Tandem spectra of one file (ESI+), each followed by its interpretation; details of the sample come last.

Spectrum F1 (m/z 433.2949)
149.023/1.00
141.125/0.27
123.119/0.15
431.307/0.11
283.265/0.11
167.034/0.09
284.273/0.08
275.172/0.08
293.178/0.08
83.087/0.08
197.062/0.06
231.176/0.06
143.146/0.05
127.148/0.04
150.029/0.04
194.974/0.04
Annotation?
Tentative composition C26H41O5+. Class: Benzene and substituted derivatives. Retention time: 7.6 min.
Fragment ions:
- m/z 127.148 C9H19+
- m/z 149.023 C8H5O3+
- m/z 167.034 C8H7O4+
- m/z 283.265 C18H35O2+ (C8H6O3 lost)

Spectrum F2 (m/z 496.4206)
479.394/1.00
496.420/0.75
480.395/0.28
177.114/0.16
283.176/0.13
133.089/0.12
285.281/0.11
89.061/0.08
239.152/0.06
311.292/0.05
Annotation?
[M+NH4]+ of C26H54O7; a weak lead is 3,6,9,12,15,18-Hexaoxadotriacontan-1-ol, CCCCCCCCCCCCCCOCCOCCOCCOCCOCCOCCO or something close to it. Class: Organooxygen compounds. Retention time: 7.2 min.
Structure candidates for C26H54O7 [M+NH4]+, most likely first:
- 0.63 3,6,9,12,15,18-Hexaoxadotriacontan-1-ol, CCCCCCCCCCCCCCOCCOCCOCCOCCOCCOCCO
- 0.37 other
Fragment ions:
- m/z 283.176 C12H27O7+
- m/z 479.394 C26H55O7+ (NH3 lost)
- m/z 496.420 C26H58NO7+ (precursor)

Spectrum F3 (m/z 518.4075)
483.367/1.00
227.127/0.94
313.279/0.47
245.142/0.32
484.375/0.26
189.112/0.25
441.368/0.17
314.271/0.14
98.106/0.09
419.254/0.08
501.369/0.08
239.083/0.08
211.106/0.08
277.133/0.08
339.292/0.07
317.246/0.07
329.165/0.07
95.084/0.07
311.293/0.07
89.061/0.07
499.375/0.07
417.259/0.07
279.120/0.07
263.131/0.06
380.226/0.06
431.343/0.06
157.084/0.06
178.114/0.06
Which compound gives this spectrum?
Composition C28H56NO7+; not identified further. Class: Glycerolipids. This scan alone may not settle the call. Retention time: 7.7 min.
Fragment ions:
- m/z 189.112 C9H17O4+
- m/z 227.127 C12H19O4+
- m/z 245.142 C15H19NO2+•
- m/z 311.293 C20H39O2+
- m/z 314.271 C18H36NO3+
- m/z 483.367 C28H51O6+ (H2O + NH3 lost)

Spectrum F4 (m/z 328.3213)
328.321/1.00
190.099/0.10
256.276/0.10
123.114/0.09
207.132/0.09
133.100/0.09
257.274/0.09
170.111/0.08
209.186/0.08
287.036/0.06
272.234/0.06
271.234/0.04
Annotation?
Tentative composition C20H42NO2+. Retention time: 7.4 min.

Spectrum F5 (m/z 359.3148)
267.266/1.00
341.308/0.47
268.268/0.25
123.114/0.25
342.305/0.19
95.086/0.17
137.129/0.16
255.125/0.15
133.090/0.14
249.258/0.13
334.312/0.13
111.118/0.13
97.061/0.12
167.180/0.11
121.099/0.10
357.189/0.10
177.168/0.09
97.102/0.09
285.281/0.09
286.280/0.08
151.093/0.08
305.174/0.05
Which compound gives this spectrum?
Composition C21H43O4+; not identified further. This scan alone may not settle the call. Retention time: 7.6 min.

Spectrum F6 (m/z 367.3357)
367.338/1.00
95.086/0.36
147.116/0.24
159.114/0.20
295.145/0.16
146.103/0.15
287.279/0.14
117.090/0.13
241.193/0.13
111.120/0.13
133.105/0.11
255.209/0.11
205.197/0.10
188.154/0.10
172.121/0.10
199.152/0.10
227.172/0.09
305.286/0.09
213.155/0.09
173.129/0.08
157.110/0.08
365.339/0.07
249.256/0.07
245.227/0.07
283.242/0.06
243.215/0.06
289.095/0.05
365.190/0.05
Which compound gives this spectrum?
Tentative composition C27H43+. Retention time: 7.8 min.

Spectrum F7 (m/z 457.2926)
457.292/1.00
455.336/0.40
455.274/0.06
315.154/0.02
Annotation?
Tentative composition C26H42NaO5+. Another ion of the same compound would help confirm this. Retention time: 7.5 min.

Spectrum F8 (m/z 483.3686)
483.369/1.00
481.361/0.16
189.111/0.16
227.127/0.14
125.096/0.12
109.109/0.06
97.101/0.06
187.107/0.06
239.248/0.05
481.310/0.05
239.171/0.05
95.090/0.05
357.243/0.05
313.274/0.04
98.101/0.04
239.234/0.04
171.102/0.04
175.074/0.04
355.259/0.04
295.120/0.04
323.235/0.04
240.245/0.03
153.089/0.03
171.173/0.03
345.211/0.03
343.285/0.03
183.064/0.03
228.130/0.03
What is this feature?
Tentative composition C28H51O6+. Possibly formed in the source. Retention time: 7.7 min.

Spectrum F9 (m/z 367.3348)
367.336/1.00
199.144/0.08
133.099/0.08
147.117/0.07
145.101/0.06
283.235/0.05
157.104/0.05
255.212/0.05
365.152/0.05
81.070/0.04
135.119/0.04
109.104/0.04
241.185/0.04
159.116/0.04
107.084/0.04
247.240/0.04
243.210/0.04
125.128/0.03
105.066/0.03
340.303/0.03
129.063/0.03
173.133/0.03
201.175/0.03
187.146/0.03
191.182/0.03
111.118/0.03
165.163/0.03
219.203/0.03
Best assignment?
Tentative composition C27H43+. Retention time: 7.8 min.

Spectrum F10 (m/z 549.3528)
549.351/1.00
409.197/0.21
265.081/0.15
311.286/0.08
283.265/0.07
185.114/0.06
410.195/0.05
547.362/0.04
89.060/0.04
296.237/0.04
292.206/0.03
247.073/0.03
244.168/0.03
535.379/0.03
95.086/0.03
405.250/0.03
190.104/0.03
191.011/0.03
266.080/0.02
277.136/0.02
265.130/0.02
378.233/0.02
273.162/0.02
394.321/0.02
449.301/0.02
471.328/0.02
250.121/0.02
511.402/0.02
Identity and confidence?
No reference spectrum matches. No formula scored well. Fragments with one fitting formula: 95.086 C7H11+, 89.060 C4H9O2+. Often a marker: 89.060 (polyethylene glycol unit); isomers are possible. Retention time: 7.4 min.

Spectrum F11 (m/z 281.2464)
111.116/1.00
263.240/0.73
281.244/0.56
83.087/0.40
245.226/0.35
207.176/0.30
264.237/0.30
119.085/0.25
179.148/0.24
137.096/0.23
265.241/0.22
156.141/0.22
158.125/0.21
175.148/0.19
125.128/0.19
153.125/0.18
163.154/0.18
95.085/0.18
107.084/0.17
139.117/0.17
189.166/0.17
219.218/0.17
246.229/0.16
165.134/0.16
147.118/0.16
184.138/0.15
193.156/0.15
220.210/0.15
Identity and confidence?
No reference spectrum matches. No formula scored well. Precursor loses 2 H2O to 245.226. Fragments with one fitting formula: 111.116 C8H15+, 95.085 C7H11+. Retention time: 7.3 min.

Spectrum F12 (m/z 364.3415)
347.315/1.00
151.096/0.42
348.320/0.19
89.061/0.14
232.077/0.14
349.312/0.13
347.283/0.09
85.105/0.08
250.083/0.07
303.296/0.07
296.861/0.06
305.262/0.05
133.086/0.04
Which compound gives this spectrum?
Ion C20H46NO4+, likely [M+NH4]+ of C20H42O4; structure open. This scan alone may not settle the call. Retention time: 7.3 min.
Structure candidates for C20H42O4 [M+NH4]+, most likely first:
- 0.36 2-[2-(2-tetradecoxyethoxy)ethoxy]ethanol, CCCCCCCCCCCCCCOCCOCCOCCO
- 0.03 CC(C)CCCCCCCCCCCOCCOCCOCCO (in silico)
- 0.61 other
Fragment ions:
- m/z 151.096 C6H15O4+
- m/z 347.315 C20H43O4+ (NH3 lost)

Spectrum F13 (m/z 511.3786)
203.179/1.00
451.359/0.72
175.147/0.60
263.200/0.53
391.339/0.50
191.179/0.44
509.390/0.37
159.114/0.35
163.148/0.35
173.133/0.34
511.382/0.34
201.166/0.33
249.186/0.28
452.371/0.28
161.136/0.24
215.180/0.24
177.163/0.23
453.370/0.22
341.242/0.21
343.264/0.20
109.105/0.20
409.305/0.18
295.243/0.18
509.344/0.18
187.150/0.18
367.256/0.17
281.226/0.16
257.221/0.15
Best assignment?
Tentative composition C33H51O4+. Retention time: 7.9 min.
Fragment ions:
- m/z 163.148 C12H19+
- m/z 173.133 C13H17+
- m/z 175.147 C13H19+
- m/z 177.163 C13H21+
- m/z 191.179 C14H23+
- m/z 203.179 C15H23+
- m/z 215.180 C16H23+
- m/z 249.186 C16H25O2+
- m/z 263.200 C17H27O2+
- m/z 281.226 C21H29+
- m/z 295.243 C22H31+
- m/z 343.264 C23H35O2+ (C10H16O2 lost)
- m/z 391.339 C29H43+ (C4H8O4 lost)
- m/z 451.359 C31H47O2+ (C2H4O2 lost)
- m/z 453.370 C31H49O2+ (C2H2O2 lost)
- m/z 511.382 C33H51O4+ (precursor)

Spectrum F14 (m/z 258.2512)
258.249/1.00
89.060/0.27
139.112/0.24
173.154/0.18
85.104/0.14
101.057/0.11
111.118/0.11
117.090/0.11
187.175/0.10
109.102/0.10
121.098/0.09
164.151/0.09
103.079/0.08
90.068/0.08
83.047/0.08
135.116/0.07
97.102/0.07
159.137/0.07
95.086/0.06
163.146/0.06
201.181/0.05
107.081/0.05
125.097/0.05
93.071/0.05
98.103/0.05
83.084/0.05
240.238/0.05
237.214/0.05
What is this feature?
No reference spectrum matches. No formula scored well. Fragments with one fitting formula: 83.084 C6H11+. Retention time: 7.5 min.

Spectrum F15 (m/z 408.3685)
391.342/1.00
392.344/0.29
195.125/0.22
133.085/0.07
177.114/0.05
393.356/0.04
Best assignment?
Ion C22H50NO5+, likely [M+NH4]+ of C22H46O5; structure open. This scan alone may not settle the call. Retention time: 7.3 min.
Structure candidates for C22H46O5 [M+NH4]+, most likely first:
- 0.33 2-[2-[2-(2-tetradecoxyethoxy)ethoxy]ethoxy]ethanol, CCCCCCCCCCCCCCOCCOCCOCCOCCO
- 0.67 other
Fragment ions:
- m/z 391.342 C22H47O5+ (NH3 lost)

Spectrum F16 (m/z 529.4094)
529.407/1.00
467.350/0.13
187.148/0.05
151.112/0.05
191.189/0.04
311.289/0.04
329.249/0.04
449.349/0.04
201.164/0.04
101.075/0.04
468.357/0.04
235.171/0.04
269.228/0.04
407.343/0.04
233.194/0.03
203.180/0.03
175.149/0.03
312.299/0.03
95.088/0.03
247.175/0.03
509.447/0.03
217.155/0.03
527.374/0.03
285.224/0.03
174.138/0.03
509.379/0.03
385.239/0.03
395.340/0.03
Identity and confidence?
Tentative composition C28H58NaO7+. Another ion of the same compound would help confirm this. Retention time: 7.8 min.

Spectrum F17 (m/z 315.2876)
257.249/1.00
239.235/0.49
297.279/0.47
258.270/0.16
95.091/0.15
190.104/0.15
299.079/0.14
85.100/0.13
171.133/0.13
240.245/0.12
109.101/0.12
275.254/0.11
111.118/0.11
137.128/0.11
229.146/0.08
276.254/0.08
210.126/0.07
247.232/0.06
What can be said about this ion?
Tentative composition C19H39O3+. Retention time: 7.8 min.
Structure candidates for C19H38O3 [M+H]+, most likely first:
- 0.11 2-hydroxypropyl hexadecanoate, CCCCCCCCCCCCCCCC(=O)OCC(C)O
- 0.04 1-hydroxypropyl hexadecanoate, CCCCCCCCCCCCCCCC(=O)OC(O)CC
- 0.85 other
Fragment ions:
- m/z 85.100 C6H13+
- m/z 109.101 C8H13+
- m/z 239.235 C16H31O+ (C3H8O2 lost)
- m/z 257.249 C16H33O2+ (C3H6O lost)
- m/z 297.279 C19H37O2+ (H2O lost)

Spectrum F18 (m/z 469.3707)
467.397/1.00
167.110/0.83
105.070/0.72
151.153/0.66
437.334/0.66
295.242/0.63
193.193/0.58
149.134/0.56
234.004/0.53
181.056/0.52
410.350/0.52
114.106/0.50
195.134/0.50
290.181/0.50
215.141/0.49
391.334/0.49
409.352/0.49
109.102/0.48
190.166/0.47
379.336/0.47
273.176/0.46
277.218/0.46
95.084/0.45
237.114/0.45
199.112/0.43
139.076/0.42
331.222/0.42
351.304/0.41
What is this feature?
Tentative composition C31H49O3+. This scan alone may not settle the call. Some main peaks are unassigned, so the spectrum may be mixed. Retention time: 7.7 min.

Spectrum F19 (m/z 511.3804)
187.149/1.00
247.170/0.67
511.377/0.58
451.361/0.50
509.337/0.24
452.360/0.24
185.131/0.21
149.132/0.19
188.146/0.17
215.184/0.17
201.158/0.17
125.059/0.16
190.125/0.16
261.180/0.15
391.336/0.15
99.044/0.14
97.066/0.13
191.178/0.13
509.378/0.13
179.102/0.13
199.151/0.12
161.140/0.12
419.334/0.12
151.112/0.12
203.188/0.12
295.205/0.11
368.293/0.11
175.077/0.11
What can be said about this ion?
Tentative composition C33H51O4+. Retention time: 7.7 min.
Fragment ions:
- m/z 99.044 C5H7O2+
- m/z 125.059 C7H9O2+
- m/z 149.132 C11H17+
- m/z 151.112 C10H15O+
- m/z 185.131 C14H17+
- m/z 187.149 C14H19+
- m/z 191.178 C14H23+
- m/z 247.170 C16H23O2+
- m/z 295.205 C21H27O+
- m/z 391.336 C29H43+ (C4H8O4 lost)
- m/z 511.377 C33H51O4+ (precursor)

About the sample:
Source: Homo sapiens
MS platform: maXis
Study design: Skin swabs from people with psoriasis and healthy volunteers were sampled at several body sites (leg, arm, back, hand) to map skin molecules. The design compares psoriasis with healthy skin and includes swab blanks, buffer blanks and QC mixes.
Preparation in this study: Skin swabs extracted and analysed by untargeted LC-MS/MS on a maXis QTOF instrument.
Material: skin swab
Clinical group: psoriasis
Title: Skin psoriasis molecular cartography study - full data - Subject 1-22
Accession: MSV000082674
